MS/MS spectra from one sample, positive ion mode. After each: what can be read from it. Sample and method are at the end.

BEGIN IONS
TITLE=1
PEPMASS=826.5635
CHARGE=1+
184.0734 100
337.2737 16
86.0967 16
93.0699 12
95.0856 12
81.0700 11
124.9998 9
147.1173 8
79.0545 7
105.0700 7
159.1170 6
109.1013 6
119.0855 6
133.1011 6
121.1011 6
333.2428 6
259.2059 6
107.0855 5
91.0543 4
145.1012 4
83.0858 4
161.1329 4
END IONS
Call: Probably PS 39:4, C45H80NO10P, as [M+H]+. Confidence 0.71. RT 5.8 min.

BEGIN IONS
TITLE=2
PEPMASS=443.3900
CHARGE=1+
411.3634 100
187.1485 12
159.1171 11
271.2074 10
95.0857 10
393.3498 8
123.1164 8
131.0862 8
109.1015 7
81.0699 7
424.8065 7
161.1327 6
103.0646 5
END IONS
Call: Precursor loses CH4O to 411.3634. Ion formula probably C30H51O2+. Confidence 0.87. RT 6.0 min.
Candidates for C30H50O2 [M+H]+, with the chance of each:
  11% CCC(CCC(C)C1CCC2C3=CCC4CC(OC)CCC4(C)C(=CCC21C)O3)C(C)C
  89% other

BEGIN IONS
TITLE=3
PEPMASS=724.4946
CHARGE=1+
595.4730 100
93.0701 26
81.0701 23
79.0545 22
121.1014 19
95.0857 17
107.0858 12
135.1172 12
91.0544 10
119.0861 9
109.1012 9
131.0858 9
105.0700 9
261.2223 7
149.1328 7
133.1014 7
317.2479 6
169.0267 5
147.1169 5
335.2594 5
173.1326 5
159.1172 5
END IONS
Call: Ion formula probably C40H71NO8P+. Confidence 0.86. RT 6.4 min.

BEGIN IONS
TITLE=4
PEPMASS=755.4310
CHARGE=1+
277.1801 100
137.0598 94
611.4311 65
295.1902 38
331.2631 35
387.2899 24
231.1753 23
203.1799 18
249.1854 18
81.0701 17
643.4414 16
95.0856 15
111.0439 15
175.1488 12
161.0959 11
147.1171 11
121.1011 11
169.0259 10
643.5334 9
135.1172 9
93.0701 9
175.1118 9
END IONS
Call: Fragments with one fitting formula: 111.0439 C6H7O2+, 95.0856 C7H11+, 81.0701 C6H9+. RT 6.4 min.

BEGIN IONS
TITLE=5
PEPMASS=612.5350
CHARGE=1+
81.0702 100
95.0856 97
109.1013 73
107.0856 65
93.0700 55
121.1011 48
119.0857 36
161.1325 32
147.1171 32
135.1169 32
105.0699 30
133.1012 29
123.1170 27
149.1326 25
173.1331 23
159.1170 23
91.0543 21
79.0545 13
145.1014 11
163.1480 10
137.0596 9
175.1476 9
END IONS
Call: Ion formula probably C40H70NO3+. Confidence 0.50. RT 6.4 min.

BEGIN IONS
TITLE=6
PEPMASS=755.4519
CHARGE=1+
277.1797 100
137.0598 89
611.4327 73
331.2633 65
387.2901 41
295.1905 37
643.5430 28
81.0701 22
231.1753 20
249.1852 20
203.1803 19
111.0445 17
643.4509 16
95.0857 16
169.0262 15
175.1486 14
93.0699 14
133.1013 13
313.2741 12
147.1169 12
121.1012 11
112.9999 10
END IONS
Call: Fragments with one fitting formula: 111.0445 C6H7O2+, 95.0857 C7H11+, 81.0701 C6H9+. Tentative formulas, best first: C47H63O8+ (91% of fragment height). RT 6.4 min.

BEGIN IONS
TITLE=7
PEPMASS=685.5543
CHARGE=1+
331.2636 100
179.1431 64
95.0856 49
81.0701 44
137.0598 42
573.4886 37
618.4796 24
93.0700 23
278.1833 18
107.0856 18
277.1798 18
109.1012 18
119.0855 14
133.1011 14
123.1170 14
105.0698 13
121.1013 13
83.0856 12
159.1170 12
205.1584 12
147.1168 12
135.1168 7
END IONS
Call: Fragments with one fitting formula: 95.0856 C7H11+, 93.0700 C7H9+, 81.0701 C6H9+. Tentative formulas, best first: C40H78O6P+ (96% of fragment height). The first would be C40H77O6P as [M+H]+. RT 6.5 min.

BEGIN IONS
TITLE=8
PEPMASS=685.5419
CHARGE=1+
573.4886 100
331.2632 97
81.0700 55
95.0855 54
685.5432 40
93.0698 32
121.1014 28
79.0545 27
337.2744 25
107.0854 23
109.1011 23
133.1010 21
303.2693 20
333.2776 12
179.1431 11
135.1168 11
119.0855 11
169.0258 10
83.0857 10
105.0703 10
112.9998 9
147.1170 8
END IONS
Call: Fragments with one fitting formula: 95.0855 C7H11+, 93.0698 C7H9+, 81.0700 C6H9+. Tentative formulas, best first: C43H73O6+ (94% of fragment height). The first would be C43H72O6 as [M+H]+. RT 6.6 min.

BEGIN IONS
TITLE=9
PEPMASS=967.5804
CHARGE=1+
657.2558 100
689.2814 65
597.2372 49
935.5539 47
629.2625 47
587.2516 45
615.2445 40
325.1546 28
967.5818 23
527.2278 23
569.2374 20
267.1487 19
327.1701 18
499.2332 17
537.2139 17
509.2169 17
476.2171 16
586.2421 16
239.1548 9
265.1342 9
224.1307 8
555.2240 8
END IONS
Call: Precursor loses CH4O to 935.5539. RT 6.8 min.

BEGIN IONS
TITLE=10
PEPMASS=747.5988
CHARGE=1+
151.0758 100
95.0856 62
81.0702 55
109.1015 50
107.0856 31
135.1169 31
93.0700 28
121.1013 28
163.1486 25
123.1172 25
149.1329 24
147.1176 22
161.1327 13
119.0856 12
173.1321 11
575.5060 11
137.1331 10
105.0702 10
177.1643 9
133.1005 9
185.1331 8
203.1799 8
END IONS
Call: Tentative formulas, best first: C42H83O10+ (94% of fragment height); C41H84N2O7P+ (97% of fragment height). The first would be C42H82O10 as [M+H]+. Under C42H83O10+: assigned ions: 151.0758 C9H11O2+, 135.1169 C10H15+, 109.1015 C8H13+, 107.0856 C8H11+, 95.0856 C7H11+, 81.0702 C6H9+. RT 7.5 min.

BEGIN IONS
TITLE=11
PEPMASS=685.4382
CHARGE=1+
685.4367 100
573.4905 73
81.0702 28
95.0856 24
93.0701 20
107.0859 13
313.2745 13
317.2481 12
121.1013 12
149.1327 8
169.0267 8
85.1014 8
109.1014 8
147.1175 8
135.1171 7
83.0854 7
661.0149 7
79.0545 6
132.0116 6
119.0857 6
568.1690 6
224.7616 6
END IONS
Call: Composition C42H63NaO4P+; not identified further. Class: Organic phosphoric acids and derivatives. Another ion of the same compound would help confirm this. Confidence 0.91. RT 7.6 min.

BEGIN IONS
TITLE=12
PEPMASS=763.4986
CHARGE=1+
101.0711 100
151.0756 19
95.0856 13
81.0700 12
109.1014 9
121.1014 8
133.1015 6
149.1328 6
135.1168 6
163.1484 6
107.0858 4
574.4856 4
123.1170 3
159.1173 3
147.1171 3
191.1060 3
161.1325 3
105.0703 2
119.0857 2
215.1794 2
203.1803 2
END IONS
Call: Fragments with one fitting formula: 101.0711 C4H9N2O+, 95.0856 C7H11+, 81.0700 C6H9+. RT 7.6 min.

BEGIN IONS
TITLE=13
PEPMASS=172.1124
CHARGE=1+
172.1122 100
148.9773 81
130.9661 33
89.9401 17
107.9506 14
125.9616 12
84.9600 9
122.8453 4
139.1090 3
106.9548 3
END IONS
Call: Reads as inorganic or metal-containing ion. Confidence 0.80. RT 8.6 min.

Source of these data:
Organism or sample type: Cucumis melo (melon)
Mass spectrometer: Q Exactive
This injection: material: leaves; treatment: co-inoculation Pseudomonas chlororaphis 1606 + Bacillus subtilis triple mutant; time: 5 days
Dataset: bacterized leaves
Accession: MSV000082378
